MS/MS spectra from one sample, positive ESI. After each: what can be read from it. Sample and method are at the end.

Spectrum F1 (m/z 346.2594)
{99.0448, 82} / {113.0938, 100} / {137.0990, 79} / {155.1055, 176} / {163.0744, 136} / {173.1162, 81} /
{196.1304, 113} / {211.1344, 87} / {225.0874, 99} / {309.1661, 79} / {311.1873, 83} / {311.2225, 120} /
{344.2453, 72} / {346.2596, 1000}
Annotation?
Ion formula probably C18H36NO5+. A better scan would help confirm this. Observed at 218 s.

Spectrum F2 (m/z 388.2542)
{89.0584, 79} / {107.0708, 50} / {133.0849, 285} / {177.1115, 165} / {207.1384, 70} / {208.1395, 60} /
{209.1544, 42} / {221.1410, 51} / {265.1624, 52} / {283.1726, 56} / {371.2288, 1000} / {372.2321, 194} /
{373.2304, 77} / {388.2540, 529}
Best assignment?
The ion is C16H38NO9+. A better scan would help confirm this. Observed at 151 s.

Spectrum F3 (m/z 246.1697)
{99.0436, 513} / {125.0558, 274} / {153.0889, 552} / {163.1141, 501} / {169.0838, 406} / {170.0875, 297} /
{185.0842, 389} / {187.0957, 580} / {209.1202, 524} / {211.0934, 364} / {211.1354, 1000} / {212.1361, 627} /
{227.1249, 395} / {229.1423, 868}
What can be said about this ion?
Ion formula probably C12H24NO4+. Much of the strong signal is not assigned to this ion. Observed at 139 s.

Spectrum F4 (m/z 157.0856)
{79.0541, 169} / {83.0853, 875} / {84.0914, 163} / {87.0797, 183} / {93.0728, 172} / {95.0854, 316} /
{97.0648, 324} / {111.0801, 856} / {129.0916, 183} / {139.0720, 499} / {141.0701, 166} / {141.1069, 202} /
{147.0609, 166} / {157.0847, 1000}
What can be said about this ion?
The ion is C8H13O3+. Observed at 160 s.

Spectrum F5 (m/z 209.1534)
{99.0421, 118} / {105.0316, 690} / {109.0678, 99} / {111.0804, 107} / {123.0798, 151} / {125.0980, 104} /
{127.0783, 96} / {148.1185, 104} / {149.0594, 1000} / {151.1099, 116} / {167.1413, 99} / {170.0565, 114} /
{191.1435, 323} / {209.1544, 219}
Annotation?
Ion formula probably C13H21O2+. Much of the strong signal is not assigned to this ion. Observed at 172 s.

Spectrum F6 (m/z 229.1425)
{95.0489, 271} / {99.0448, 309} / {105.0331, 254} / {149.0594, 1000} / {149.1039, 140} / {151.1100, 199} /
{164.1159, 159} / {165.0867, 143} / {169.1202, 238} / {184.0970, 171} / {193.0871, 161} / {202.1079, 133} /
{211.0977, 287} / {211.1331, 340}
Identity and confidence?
The ion is C12H21O4+. A better scan would help confirm this. Much of the strong signal is not assigned to this ion. Observed at 138 s.

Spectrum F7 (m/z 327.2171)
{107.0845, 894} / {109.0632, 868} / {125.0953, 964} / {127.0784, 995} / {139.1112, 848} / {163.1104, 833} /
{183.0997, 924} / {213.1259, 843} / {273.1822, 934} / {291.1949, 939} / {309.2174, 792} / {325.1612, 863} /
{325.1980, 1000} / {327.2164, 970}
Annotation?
Ion formula probably C18H31O5+. Observed at 204 s.

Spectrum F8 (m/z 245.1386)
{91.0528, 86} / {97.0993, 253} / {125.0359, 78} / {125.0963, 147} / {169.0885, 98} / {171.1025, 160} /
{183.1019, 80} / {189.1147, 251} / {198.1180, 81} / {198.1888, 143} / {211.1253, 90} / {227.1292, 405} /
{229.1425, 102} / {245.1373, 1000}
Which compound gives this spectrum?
Ion formula probably C12H21O5+. Observed at 187 s.

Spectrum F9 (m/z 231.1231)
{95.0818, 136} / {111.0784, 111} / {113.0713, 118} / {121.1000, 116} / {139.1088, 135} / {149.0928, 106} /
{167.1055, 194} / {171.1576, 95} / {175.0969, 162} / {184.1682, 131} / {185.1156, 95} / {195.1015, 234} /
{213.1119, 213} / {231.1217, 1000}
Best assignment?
Ion formula probably C11H19O5+. Observed at 160 s.

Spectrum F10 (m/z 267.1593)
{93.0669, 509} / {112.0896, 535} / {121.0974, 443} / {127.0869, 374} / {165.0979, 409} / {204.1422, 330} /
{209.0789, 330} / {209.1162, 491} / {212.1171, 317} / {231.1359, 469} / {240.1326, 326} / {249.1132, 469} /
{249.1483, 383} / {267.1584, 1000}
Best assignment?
The ion is C15H23O4+. Much of the strong signal is not assigned to this ion. Observed at 149 s.

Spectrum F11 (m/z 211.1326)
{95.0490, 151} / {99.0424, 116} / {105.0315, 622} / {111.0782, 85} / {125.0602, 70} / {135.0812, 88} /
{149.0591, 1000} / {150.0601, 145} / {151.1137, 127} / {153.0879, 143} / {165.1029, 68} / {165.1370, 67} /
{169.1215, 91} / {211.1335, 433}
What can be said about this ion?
The ion is C12H19O3+. A better scan would help confirm this. Observed at 143 s.

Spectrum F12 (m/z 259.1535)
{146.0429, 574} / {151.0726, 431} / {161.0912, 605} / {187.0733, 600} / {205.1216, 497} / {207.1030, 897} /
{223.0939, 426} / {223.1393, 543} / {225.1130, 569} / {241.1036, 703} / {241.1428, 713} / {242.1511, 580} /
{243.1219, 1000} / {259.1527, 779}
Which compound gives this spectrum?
Ion formula probably C13H23O5+. A better scan would help confirm this. Much of the strong signal is not assigned to this ion. Observed at 148 s.

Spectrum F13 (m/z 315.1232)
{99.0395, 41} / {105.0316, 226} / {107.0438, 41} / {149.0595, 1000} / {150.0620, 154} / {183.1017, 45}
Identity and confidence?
[M+H]+ of C18H18O5, probably Diethylene glycol dibenzoate, O=C(OCCOCCOC(=O)c1ccccc1)c1ccccc1. Likely class: Benzene and substituted derivatives. A better scan would help confirm this. Observed at 187 s.
Peak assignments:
  183.1017 C10H15O3+
  149.0595 C9H9O2+ (*CCOC(=O)c1ccccc1)
Possible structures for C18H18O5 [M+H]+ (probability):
  Diethylene glycol dibenzoate, O=C(OCCOCCOC(=O)c1ccccc1)c1ccccc1 0.84
  not listed 0.16

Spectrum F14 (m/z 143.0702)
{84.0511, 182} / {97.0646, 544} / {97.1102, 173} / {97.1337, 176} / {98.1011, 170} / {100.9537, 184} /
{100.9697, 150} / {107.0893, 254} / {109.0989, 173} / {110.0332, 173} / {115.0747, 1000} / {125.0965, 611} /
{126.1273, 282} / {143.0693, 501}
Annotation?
C7H11O3+; most likely C7H10O3 as [M+H]+. No structure assigned. Observed at 131 s.

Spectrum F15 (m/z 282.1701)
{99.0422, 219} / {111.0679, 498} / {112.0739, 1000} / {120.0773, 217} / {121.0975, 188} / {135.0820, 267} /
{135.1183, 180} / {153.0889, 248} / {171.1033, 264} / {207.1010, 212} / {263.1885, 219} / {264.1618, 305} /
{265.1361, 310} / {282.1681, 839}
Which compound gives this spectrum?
Ion formula probably C15H24NO4+. Observed at 209 s.

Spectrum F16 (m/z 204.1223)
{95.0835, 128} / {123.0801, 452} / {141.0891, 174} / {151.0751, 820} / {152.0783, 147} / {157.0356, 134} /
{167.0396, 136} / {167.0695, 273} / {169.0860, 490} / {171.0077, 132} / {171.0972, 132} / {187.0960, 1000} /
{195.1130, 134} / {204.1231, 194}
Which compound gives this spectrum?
Ion formula probably C9H18NO4+. Observed at 133 s.
Peak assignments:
  204.1231 C9H18NO4+ (precursor)
  187.0960 C9H15O4+
  169.0860 C9H13O3+
  151.0751 C9H11O2+
  123.0801 C8H11O+

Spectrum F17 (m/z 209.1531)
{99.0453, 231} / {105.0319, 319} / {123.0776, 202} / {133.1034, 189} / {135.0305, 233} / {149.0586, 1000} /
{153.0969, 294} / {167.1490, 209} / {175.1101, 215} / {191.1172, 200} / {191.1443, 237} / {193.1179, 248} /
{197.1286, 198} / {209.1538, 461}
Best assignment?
Ion formula probably C13H21O2+. Much of the strong signal is not assigned to this ion. Observed at 166 s.

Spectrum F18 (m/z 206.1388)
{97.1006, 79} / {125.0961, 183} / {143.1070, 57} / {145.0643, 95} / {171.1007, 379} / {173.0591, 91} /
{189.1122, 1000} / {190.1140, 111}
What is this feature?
[M+NH4]+ of C9H16O4, probably Azelaic acid, O=C(O)CCCCCCCC(=O)O. Likely class: Fatty Acyls. A better scan would help confirm this. Observed at 190 s.
Peak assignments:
  189.1122 C9H17O4+
  171.1007 C9H15O3+
  143.1070 C8H15O2+ (*CCCCCCCC(=O)O)
  125.0961 C8H13O+
  97.1006 C7H13+
Possible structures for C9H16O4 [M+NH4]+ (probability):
  Azelaic acid, O=C(O)CCCCCCCC(=O)O 0.80
  not listed 0.20

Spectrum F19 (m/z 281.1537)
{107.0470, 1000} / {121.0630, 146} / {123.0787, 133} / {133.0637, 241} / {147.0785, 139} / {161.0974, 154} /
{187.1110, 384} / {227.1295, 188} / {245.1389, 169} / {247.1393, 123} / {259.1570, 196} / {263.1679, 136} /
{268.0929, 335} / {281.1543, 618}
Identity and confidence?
The ion is C19H21O2+. A better scan would help confirm this. Much of the strong signal is not assigned to this ion. Observed at 194 s.

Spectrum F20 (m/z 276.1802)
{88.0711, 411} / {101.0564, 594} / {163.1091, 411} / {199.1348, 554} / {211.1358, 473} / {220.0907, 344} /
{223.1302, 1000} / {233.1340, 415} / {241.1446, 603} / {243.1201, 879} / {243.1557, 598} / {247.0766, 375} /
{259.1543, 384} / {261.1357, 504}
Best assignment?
Ion formula probably C13H26NO5+. Much of the strong signal is not assigned to this ion. Observed at 149 s.

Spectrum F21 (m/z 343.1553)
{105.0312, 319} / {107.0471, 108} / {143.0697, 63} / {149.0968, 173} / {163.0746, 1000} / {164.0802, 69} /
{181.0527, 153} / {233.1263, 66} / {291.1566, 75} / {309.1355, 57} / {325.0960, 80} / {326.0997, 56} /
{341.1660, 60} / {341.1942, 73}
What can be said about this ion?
[M+H]+ of C20H22O5; probably Di(propylene glycol) dibenzoate, CC(COCC(C)OC(=O)c1ccccc1)OC(=O)c1ccccc1 or a near isomer. Observed at 156 s.
Peak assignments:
  163.0746 C10H11O2+
  143.0697 C7H11O3+
Possible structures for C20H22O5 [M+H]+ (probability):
  Di(propylene glycol) dibenzoate, CC(COCC(C)OC(=O)c1ccccc1)OC(=O)c1ccccc1 0.43
  2-(2-benzoyloxypropoxy)propyl benzoate, CC(COC(=O)c1ccccc1)OCC(C)OC(=O)c1ccccc1 0.06
  3-(3-benzoyloxypropoxy)propyl benzoate, O=C(OCCCOCCCOC(=O)c1ccccc1)c1ccccc1 0.04
  not listed 0.47

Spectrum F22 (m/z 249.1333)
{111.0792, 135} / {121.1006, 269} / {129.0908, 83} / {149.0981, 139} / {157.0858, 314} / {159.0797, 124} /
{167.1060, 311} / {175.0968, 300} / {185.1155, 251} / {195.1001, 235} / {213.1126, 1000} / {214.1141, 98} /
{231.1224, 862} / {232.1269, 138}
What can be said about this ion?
The ion is C11H21O6+. A better scan would help confirm this. Observed at 160 s.
Peak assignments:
  231.1224 C11H19O5+
  195.1001 C11H15O3+
  185.1155 C10H17O3+
  175.0968 C8H15O4+
  167.1060 C10H15O2+
  159.0797 C11H11O+
  157.0858 C8H13O3+
  129.0908 C7H13O2+
  121.1006 C9H13+
  111.0792 C7H11O+

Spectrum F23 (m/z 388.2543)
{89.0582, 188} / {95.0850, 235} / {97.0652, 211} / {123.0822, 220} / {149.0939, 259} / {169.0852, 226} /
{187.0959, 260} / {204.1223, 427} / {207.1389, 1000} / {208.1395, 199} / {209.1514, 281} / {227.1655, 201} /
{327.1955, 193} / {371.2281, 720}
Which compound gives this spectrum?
The ion is C16H38NO9+. A better scan would help confirm this. Observed at 147 s.

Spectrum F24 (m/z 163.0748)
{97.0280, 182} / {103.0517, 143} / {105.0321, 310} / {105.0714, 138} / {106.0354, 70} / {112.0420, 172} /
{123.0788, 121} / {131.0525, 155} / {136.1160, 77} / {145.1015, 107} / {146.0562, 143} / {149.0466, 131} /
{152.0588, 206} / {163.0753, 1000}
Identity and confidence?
Ion formula probably C10H11O2+. A better scan would help confirm this. Observed at 173 s.

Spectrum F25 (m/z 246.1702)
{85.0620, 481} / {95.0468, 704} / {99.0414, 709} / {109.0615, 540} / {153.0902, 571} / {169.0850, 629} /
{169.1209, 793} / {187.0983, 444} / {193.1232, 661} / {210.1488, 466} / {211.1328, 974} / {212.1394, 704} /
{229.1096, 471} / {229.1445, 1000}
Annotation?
The ion is C12H24NO4+. Much of the strong signal is not assigned to this ion. Observed at 137 s.

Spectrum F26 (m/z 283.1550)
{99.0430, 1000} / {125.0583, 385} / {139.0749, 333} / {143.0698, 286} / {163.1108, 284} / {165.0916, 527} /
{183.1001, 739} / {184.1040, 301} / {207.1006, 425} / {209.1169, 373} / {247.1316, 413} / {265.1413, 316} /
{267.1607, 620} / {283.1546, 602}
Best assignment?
Ion formula probably C15H23O5+. Observed at 187 s.

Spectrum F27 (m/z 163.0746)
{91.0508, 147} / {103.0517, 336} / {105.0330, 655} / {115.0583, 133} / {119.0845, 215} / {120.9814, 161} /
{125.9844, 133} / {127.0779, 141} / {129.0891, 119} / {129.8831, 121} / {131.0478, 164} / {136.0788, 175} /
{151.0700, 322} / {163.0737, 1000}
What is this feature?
The ion is C10H11O2+. A better scan would help confirm this. Observed at 209 s.

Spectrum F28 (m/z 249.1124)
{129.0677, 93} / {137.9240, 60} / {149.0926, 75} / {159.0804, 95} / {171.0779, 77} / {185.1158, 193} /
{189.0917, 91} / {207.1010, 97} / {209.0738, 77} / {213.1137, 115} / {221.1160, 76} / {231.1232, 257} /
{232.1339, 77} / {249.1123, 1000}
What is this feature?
Ion formula probably C14H17O4+. Observed at 168 s.

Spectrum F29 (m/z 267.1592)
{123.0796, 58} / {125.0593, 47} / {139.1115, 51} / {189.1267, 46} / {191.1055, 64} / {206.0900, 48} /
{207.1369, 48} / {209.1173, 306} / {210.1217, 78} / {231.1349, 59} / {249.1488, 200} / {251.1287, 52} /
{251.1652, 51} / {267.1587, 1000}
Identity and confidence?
C15H23O4+; most likely C15H22O4 as [M+H]+. No structure assigned. Likely class: Prenol lipids. Observed at 187 s.
Peak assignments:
  267.1587 C15H23O4+ (precursor)
  249.1488 C15H21O3+
  209.1173 C12H17O3+
  207.1369 C13H19O2+
  191.1055 C12H15O2+
  189.1267 C13H17O+
  139.1115 C9H15O+
  125.0593 C7H9O2+
  123.0796 C8H11O+
Possible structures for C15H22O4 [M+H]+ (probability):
  CC1=COC2OC3(C)CCC4C(C)CCC1C24OO3 0.22
  C=C1C(O)OC2OC3(C)CCC4C(C)CCC1C24O3 0.06
  not listed 0.72

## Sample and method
Source: Homo sapiens
MS platform: maXis
Preparation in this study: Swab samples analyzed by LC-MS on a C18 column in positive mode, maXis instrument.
Material: skin swab, nose
Method: C18 column, positive mode, maXis
Dataset: Surferbiome London
Accession: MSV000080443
